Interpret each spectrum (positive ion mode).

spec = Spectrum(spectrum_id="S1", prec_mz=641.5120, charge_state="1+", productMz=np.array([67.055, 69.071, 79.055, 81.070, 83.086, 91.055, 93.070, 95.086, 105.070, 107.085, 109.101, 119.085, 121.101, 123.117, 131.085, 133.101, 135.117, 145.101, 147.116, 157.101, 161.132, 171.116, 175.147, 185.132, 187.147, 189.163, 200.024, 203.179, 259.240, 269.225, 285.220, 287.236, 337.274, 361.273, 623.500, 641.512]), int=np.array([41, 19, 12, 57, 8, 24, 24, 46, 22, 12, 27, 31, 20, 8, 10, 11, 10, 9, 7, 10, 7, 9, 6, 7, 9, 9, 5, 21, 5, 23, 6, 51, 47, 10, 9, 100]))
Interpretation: Ion C41H69O5+, likely [M+H]+ of C41H68O5; structure open. RT = 11.6 min.
Annotated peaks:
67.055: C5H7+
69.071: C5H9+
79.055: C6H7+
81.070: C6H9+
83.086: C6H11+
91.055: C7H7+
93.070: C7H9+
95.086: C7H11+
105.070: C8H9+
107.085: C8H11+
109.101: C8H13+
119.085: C9H11+
121.101: C9H13+
123.117: C9H15+
131.085: C10H11+
133.101: C10H13+
135.117: C10H15+
145.101: C11H13+
147.116: C11H15+
157.101: C12H13+
161.132: C12H17+
171.116: C13H15+
175.147: C13H19+
185.132: C14H17+
203.179: C15H23+
285.220: C20H29O+
337.274: C21H37O3+
361.273: C23H37O3+
641.512: C41H69O5+ (precursor)

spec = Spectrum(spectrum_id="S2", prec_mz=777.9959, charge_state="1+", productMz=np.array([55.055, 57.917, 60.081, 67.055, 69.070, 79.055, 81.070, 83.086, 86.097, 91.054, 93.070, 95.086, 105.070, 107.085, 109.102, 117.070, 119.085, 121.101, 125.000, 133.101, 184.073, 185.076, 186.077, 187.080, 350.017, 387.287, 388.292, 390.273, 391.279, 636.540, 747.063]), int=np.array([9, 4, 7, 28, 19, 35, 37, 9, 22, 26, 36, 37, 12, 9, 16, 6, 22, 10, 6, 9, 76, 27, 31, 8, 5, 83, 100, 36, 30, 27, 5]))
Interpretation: Small ions: 133.101 C10H13+, 121.101 C9H13+, 119.085 C9H11+, 117.070 C9H9+, 109.102 C8H13+, 107.085 C8H11+, 105.070 C8H9+, 95.086 C7H11+, 93.070 C7H9+, 91.054 C7H7+, 86.097 C5H12N+, 83.086 C6H11+, 81.070 C6H9+, 79.055 C6H7+, 69.070 C5H9+, 67.055 C5H7+, 60.081 C3H10N+, 55.055 C4H7+. Possible markers: 91.054 (benzyl or tropylium). RT = 11.9 min

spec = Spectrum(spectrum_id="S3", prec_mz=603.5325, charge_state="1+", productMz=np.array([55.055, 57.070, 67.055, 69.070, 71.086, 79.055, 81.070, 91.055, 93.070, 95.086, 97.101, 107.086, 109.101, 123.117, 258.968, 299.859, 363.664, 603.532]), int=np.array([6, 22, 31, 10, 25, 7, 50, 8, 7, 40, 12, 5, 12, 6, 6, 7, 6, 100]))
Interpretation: Ion C39H71O4+, likely [M+H-H2O]+ of C39H72O5; structure open. Likely class: Glycerolipids. RT = 12.0 min.
Annotated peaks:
55.055: C4H7+
57.070: C4H9+
67.055: C5H7+
69.070: C5H9+
71.086: C5H11+
79.055: C6H7+
81.070: C6H9+
91.055: C7H7+
93.070: C7H9+
95.086: C7H11+
97.101: C7H13+
107.086: C8H11+
109.101: C8H13+
123.117: C9H15+
603.532: C39H71O4+ (precursor)

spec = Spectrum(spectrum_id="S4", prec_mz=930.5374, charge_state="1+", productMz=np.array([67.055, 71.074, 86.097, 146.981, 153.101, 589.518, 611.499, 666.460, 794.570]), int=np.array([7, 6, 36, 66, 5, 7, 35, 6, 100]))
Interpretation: Small ions: 86.097 C5H12N+, 67.055 C5H7+. Possible markers: 86.097 (leucine or isoleucine immonium). RT = 12.0 min

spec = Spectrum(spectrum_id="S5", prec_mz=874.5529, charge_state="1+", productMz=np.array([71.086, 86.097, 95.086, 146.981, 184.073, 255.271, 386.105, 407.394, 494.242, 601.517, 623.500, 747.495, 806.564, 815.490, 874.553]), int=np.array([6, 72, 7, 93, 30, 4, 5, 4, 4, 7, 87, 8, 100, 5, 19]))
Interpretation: Tentative composition C47H82NNaO10P+. Another ion of the same compound would help confirm this. RT = 12.0 min.
Annotated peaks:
71.086: C5H11+
86.097: C5H12N+
95.086: C7H11+
146.981: C2H5NaO4P+
601.517: C37H70NaO4+
874.553: C47H82NNaO10P+ (precursor)

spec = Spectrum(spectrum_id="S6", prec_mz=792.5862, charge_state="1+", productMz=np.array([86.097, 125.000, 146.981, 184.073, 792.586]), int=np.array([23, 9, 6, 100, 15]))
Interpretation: Likely the lipid PC O-38:6 (C46H82NO7P, [M+H]+). RT = 12.1 min.
Annotated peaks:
86.097: C5H12N+
125.000: C2H6O4P+
184.073: C5H15NO4P+
792.586: C46H83NO7P+ (precursor)

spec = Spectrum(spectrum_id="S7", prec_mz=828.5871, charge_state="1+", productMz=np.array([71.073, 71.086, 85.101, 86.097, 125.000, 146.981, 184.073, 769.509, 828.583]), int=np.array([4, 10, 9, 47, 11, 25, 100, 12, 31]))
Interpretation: Small ions: 86.097 C5H12N+, 85.101 C6H13+, 71.086 C5H11+. RT = 12.1 min

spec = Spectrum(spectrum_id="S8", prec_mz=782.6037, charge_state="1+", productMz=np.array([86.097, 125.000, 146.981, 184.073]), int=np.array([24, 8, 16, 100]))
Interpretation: Tentative composition C45H85NO7P+. RT = 12.3 min.
Annotated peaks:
86.097: C5H12N+
125.000: C2H6O4P+
184.073: C5H15NO4P+

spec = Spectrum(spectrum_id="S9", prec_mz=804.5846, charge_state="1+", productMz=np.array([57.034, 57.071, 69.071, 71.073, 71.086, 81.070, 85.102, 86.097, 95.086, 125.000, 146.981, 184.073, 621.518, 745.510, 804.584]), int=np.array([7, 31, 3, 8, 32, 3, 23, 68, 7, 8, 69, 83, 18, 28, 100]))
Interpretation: Tentative composition C45H84NNaO7P+. RT = 12.3 min.
Annotated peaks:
57.034: C3H5O+
57.071: C4H9+
69.071: C5H9+
71.086: C5H11+
81.070: C6H9+
85.102: C6H13+
86.097: C5H12N+
95.086: C7H11+
146.981: C2H5NaO4P+
804.584: C45H84NNaO7P+ (precursor)

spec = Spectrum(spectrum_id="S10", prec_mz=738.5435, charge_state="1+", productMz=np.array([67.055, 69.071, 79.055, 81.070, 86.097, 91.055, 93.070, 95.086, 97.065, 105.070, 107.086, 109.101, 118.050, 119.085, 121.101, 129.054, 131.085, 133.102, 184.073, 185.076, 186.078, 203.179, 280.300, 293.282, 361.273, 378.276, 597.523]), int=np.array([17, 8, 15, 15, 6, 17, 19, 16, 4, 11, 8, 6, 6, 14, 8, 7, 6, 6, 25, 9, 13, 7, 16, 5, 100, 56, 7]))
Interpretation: Tentative composition C42H77NO7P+. Likely class: Glycerophospholipids. RT = 12.5 min.
Annotated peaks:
67.055: C5H7+
69.071: C5H9+
79.055: C6H7+
81.070: C6H9+
86.097: C5H12N+
91.055: C7H7+
93.070: C7H9+
95.086: C7H11+
97.065: C6H9O+
105.070: C8H9+
107.086: C8H11+
109.101: C8H13+
118.050: C4H8NO3+
119.085: C9H11+
121.101: C9H13+
129.054: C6H9O3+
131.085: C10H11+
133.102: C10H13+
184.073: C5H15NO4P+
203.179: C15H23+
280.300: C19H38N+
361.273: C23H37O3+
378.276: C19H41NO4P+
597.523: C40H69O3+

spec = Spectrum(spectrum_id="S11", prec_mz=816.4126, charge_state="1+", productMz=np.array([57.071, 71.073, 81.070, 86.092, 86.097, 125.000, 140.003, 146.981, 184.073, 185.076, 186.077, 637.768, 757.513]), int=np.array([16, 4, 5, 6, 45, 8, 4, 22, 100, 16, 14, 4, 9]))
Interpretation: Small ions: 86.097 C5H12N+, 81.070 C6H9+, 57.071 C4H9+. RT = 12.5 min

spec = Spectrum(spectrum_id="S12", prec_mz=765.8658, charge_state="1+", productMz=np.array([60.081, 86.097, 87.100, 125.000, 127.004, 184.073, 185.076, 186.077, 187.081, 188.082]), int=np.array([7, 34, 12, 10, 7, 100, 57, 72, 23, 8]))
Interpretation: Small ions: 86.097 C5H12N+, 60.081 C3H10N+. RT = 12.5 min

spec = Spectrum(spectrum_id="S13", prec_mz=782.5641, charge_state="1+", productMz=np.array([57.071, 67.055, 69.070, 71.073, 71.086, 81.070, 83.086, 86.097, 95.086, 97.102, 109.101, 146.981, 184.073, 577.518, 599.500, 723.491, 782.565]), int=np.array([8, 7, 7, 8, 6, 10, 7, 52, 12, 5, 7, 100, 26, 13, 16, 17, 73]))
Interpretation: Ion C42H82NNaO8P+, likely [M+Na]+ of C42H82NO8P; structure open. Likely class: Glycerophospholipids. RT = 12.6 min.
Annotated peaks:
57.071: C4H9+
67.055: C5H7+
69.070: C5H9+
71.086: C5H11+
81.070: C6H9+
83.086: C6H11+
86.097: C5H12N+
95.086: C7H11+
97.102: C7H13+
109.101: C8H13+
146.981: C2H5NaO4P+
599.500: C37H68NaO4+
782.565: C42H82NNaO8P+ (precursor)

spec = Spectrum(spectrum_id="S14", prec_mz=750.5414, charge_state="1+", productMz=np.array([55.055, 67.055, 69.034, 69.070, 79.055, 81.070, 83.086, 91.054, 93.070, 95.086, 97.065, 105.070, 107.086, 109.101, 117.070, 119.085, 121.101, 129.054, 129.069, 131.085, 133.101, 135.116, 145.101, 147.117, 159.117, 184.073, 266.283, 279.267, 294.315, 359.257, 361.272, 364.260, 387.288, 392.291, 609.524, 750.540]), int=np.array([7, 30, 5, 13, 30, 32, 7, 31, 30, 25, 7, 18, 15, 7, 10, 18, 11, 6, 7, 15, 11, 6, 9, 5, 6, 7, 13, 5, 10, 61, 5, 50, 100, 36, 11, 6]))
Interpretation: The ion is C43H77NO7P+. Likely class: Glycerophospholipids. RT = 12.7 min.
Annotated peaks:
55.055: C4H7+
67.055: C5H7+
69.034: C4H5O+
69.070: C5H9+
79.055: C6H7+
81.070: C6H9+
83.086: C6H11+
91.054: C7H7+
93.070: C7H9+
95.086: C7H11+
97.065: C6H9O+
105.070: C8H9+
107.086: C8H11+
109.101: C8H13+
117.070: C9H9+
119.085: C9H11+
121.101: C9H13+
129.054: C6H9O3+
129.069: C10H9+
131.085: C10H11+
133.101: C10H13+
135.116: C10H15+
145.101: C11H13+
147.117: C11H15+
159.117: C12H15+
184.073: C5H15NO4P+
266.283: C18H36N+
279.267: C19H35O+
294.315: C20H40N+
359.257: C23H35O3+
364.260: C22H36O4+•
392.291: C20H43NO4P+
609.524: C41H69O3+
750.540: C43H77NO7P+ (precursor)

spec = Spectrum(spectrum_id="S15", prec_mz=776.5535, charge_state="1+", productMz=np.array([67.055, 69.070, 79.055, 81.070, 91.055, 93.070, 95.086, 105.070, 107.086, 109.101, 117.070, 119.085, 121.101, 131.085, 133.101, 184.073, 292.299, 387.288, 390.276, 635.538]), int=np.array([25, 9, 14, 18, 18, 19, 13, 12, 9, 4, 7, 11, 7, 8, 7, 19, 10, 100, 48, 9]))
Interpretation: The ion is C45H79NO7P+. Likely class: Glycerophospholipids. RT = 12.7 min.
Annotated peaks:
67.055: C5H7+
69.070: C5H9+
79.055: C6H7+
81.070: C6H9+
91.055: C7H7+
93.070: C7H9+
95.086: C7H11+
105.070: C8H9+
107.086: C8H11+
109.101: C8H13+
117.070: C9H9+
119.085: C9H11+
121.101: C9H13+
131.085: C10H11+
133.101: C10H13+
184.073: C5H15NO4P+
390.276: C20H41NO4P+

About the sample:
Source: Homo sapiens
Acquired on: Q-Exactive HF
Time: before training
Treatment: before mindfulness training (control)
Title: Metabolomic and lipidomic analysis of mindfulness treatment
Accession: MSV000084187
